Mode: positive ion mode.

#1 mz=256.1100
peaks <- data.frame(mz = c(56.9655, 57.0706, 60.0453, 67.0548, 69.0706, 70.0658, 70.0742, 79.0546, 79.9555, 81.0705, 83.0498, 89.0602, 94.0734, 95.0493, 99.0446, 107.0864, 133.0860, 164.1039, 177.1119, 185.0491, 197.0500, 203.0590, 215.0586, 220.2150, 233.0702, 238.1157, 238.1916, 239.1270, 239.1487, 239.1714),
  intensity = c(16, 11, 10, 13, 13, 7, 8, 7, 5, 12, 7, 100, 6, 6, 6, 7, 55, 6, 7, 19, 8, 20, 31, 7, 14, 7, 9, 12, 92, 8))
Likely iron adduct ion: FeC10H25O2Na+. This scan alone may not settle the call. Estimated probability 0.77. tR 0.7 min.

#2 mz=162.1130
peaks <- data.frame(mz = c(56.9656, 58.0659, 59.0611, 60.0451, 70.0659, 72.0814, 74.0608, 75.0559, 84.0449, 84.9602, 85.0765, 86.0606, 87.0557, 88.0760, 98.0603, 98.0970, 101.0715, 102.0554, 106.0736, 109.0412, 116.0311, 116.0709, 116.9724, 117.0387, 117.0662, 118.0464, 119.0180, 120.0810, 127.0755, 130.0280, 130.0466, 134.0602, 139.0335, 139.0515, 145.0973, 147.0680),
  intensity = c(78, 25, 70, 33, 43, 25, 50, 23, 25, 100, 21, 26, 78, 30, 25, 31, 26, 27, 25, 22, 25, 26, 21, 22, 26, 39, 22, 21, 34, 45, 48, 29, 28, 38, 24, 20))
Tentative composition C7H16NO3+. Some main peaks are unassigned, so the spectrum may be mixed. tR 0.7 min.

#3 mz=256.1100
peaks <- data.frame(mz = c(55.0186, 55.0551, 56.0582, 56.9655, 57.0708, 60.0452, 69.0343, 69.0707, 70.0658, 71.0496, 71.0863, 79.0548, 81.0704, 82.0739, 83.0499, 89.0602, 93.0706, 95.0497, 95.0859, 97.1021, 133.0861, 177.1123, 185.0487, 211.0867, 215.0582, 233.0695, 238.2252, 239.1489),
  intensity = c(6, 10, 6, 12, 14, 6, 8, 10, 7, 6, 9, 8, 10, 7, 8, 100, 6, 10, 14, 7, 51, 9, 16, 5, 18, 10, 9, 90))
Likely iron adduct ion: FeC10H25O2Na+. This scan alone may not settle the call. Estimated probability 0.78. tR 0.7 min.

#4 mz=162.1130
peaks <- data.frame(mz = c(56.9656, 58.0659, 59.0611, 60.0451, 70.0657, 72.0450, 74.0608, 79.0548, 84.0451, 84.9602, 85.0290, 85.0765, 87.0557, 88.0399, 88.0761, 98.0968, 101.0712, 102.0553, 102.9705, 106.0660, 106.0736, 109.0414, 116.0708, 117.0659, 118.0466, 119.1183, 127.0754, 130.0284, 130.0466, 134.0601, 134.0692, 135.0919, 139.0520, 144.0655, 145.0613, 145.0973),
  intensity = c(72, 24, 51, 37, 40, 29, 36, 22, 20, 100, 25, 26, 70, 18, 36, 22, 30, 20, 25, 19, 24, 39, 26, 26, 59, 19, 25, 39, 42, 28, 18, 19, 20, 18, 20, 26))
Tentative composition C7H16NO3+. Some main peaks are unassigned, so the spectrum may be mixed. tR 0.7 min.

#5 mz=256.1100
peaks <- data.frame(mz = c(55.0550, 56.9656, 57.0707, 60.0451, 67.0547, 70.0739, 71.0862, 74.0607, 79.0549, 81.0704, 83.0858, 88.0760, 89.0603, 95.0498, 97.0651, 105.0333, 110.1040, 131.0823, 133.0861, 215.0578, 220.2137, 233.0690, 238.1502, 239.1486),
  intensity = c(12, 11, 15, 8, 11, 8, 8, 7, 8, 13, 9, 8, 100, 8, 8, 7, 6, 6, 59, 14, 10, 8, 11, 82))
Likely iron adduct ion: FeC10H25O2Na+. This scan alone may not settle the call. Estimated probability 0.79. tR 0.8 min.

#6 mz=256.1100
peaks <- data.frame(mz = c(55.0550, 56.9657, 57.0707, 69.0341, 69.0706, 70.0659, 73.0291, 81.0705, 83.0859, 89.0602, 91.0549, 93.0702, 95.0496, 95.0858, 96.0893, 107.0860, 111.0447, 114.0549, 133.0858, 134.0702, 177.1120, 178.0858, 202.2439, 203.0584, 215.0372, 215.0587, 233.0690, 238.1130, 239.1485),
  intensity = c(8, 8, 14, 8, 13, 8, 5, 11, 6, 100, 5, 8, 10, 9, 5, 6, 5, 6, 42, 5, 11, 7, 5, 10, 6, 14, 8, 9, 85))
Likely iron adduct ion: FeC10H25O2Na+. This scan alone may not settle the call. Estimated probability 0.79. tR 0.8 min.

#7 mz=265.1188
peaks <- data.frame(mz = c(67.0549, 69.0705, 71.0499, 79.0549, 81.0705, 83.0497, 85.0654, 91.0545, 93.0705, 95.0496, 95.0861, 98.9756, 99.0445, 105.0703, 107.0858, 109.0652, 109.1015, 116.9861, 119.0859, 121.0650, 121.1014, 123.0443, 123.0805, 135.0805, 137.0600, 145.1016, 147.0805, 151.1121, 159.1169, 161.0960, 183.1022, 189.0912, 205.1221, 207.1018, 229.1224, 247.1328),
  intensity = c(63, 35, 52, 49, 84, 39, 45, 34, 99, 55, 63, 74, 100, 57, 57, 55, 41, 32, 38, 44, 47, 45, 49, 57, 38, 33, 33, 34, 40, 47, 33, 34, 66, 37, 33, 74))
Ion formula C13H17N2O4+; adduct and structure open. This scan alone may not settle the call. Estimated probability 0.93. tR 0.8 min.
Fragment ions: m/z 207.1018 C12H15O3+ loss of CH2N2O | m/z 189.0912 C12H13O2+ loss of CH4N2O2 | m/z 183.1022 C10H15O3+ loss of C3H2N2O | m/z 161.0960 C11H13O+ | m/z 159.1169 C12H15+ | m/z 151.1121 C10H15O+ | m/z 147.0805 C10H11O+ | m/z 145.1016 C11H13+ | m/z 137.0600 C8H9O2+ | m/z 135.0805 C9H11O+ | m/z 123.0805 C8H11O+ | m/z 123.0443 C7H7O2+ | m/z 121.1014 C9H13+ | m/z 121.0650 C8H9O+ | m/z 119.0859 C9H11+ | m/z 109.1015 C8H13+ | m/z 109.0652 C7H9O+ | m/z 107.0858 C8H11+ | m/z 105.0703 C8H9+ | m/z 99.0445 C5H7O2+ | m/z 95.0861 C7H11+ | m/z 95.0496 C6H7O+ | m/z 93.0705 C7H9+ | m/z 91.0545 C7H7+ | m/z 85.0654 C5H9O+ | m/z 83.0497 C5H7O+ | m/z 81.0705 C6H9+ | m/z 79.0549 C6H7+ | m/z 71.0499 C4H7O+ | m/z 69.0705 C5H9+ | m/z 67.0549 C5H7+

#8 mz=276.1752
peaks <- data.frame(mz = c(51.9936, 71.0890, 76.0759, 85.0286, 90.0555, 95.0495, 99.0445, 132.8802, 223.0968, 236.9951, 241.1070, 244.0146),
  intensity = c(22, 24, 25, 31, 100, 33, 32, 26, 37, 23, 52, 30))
Small ions: 90.0555 C3H8NO2+, 85.0286 C4H5O2+, 76.0759 C3H10NO+. tR 0.8 min.

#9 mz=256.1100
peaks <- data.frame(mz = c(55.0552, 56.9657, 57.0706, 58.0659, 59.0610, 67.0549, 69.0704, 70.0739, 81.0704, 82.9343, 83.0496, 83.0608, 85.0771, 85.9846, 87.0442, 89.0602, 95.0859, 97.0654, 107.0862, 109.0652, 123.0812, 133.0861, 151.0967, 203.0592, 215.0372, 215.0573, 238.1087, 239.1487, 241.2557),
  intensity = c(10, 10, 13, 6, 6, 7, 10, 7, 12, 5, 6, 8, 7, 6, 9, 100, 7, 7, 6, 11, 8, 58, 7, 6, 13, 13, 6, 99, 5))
Likely iron adduct ion: FeC10H25O2Na+. This scan alone may not settle the call. Estimated probability 0.79. tR 0.8 min.

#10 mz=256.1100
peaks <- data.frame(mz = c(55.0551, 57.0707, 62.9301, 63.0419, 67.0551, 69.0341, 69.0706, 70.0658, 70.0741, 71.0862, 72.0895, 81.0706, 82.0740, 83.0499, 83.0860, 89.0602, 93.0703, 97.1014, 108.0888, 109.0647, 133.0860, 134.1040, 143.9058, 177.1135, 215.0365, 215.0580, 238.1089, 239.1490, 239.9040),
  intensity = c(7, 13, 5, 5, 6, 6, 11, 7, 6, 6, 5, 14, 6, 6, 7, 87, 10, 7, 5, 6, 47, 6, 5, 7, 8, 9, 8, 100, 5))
Likely iron adduct ion: FeC10H25O2Na+. This scan alone may not settle the call. Estimated probability 0.80. tR 0.8 min.

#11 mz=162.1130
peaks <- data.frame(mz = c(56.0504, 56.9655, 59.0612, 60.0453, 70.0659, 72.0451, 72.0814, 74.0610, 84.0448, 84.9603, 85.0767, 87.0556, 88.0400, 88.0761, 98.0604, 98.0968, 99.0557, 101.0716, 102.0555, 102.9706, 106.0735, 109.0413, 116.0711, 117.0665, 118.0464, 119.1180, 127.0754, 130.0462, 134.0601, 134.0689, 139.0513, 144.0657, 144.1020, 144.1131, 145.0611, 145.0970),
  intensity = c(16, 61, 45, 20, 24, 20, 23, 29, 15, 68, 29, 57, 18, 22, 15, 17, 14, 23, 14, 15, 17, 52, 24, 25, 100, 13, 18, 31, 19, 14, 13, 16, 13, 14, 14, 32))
Tentative composition C7H16NO3+. Some main peaks are unassigned, so the spectrum may be mixed. tR 0.8 min.

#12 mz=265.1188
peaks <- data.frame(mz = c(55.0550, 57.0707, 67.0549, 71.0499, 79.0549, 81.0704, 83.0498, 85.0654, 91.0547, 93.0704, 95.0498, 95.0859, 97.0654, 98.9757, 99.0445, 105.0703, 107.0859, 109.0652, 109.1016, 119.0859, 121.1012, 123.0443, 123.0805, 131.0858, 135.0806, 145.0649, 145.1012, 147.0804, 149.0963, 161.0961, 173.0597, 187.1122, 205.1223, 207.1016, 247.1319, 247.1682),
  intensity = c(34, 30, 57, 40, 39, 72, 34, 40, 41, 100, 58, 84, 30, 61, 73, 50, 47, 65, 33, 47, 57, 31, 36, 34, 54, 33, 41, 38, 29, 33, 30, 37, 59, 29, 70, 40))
Tentative composition C13H17N2O4+. This scan alone may not settle the call. Estimated probability 0.86. tR 0.8 min.
Fragment ions: m/z 207.1016 C12H15O3+ loss of CH2N2O | m/z 173.0597 C11H9O2+ loss of C2H8N2O2 | m/z 161.0961 C11H13O+ | m/z 149.0963 C10H13O+ | m/z 147.0804 C10H11O+ | m/z 145.1012 C11H13+ | m/z 145.0649 C10H9O+ | m/z 135.0806 C9H11O+ | m/z 131.0858 C10H11+ | m/z 123.0805 C8H11O+ | m/z 123.0443 C7H7O2+ | m/z 121.1012 C9H13+ | m/z 119.0859 C9H11+ | m/z 109.1016 C8H13+ | m/z 109.0652 C7H9O+ | m/z 107.0859 C8H11+ | m/z 105.0703 C8H9+ | m/z 99.0445 C5H7O2+ | m/z 97.0654 C6H9O+ | m/z 95.0859 C7H11+ | m/z 95.0498 C6H7O+ | m/z 93.0704 C7H9+ | m/z 91.0547 C7H7+ | m/z 85.0654 C5H9O+ | m/z 83.0498 C5H7O+ | m/z 81.0704 C6H9+ | m/z 79.0549 C6H7+ | m/z 71.0499 C4H7O+ | m/z 67.0549 C5H7+ | m/z 57.0707 C4H9+ | m/z 55.0550 C4H7+

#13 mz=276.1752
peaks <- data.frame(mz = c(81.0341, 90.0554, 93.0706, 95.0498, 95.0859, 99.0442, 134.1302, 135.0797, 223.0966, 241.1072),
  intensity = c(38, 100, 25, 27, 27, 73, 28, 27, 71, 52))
Small ions: 95.0859 C7H11+, 93.0706 C7H9+, 90.0554 C3H8NO2+. tR 0.8 min.

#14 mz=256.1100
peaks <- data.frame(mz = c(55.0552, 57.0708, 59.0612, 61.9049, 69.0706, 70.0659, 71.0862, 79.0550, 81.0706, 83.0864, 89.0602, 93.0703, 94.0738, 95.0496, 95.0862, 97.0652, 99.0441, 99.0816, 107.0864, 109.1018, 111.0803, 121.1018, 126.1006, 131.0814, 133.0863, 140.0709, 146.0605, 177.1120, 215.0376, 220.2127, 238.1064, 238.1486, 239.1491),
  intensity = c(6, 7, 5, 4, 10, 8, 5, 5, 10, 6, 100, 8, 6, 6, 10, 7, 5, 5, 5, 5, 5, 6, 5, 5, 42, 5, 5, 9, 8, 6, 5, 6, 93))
Likely iron adduct ion: FeC10H25O2Na+. This scan alone may not settle the call. Estimated probability 0.81. tR 0.8 min.

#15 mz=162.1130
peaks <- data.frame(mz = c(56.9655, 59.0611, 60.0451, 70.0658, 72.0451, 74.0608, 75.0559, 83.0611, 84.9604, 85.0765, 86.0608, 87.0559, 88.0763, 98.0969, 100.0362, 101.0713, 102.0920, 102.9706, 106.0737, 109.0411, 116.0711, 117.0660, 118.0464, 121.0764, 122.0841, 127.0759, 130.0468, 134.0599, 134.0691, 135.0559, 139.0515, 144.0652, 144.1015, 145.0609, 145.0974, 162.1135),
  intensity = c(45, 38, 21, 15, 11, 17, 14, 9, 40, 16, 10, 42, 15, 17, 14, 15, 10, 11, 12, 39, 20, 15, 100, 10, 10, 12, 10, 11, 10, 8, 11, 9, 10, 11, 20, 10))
Tentative composition C7H16NO3+. Some main peaks are unassigned, so the spectrum may be mixed. tR 0.8 min.

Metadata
Source given for the study: chemicals
Mass spectrometer: Q Exactive Plus
Study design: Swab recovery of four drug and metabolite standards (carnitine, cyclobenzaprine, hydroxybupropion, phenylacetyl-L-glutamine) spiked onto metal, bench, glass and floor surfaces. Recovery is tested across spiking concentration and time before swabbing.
Setting: Floor surface
Time: 45 min
Dose: 50 uM
Material: phenylacetyl L-glutamine
Title: Swabbing Project Massive Documents data
